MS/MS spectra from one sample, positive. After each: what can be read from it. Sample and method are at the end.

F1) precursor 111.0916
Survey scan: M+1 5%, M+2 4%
111.0917: 100 (precursor)
96.0682: 2
93.0699: 2
83.0602: 1
70.0652: 11 (C4H8N+ (C2H3N lost))
70.0400: 2
69.0700: 12 (C5H9+ (CH2N2 lost))
69.0448: 1
68.9972: 20
68.0496: 7 (C4H6N+ (C2H5N lost))
55.0546: 4 (C4H7+ (C2H4N2 lost))
55.0181: 3
Annotation: Ion formula C6H11N2+; adduct and structure open. RT = 44.6 min

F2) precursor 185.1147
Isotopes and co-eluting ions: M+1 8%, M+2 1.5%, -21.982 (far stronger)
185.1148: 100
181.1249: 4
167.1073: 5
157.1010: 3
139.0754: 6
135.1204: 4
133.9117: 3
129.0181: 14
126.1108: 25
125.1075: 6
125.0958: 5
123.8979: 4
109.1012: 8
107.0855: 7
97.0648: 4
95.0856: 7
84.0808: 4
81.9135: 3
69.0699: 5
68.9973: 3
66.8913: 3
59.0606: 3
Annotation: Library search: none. No confident formula. Small ions: 139.0754 C8H11O2+, 125.1075 C7H13N2+. RT = 44.6 min

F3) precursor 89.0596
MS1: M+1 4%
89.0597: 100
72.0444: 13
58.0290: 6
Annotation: Ion formula C4H9O2+; adduct and structure open. May be an in-source fragment. RT = 44.6 min

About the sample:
Mass spectrometer: Thermo Exactive Plus Orbitrap
Sample: run type: blank; method: HILIC, positive mode
Study: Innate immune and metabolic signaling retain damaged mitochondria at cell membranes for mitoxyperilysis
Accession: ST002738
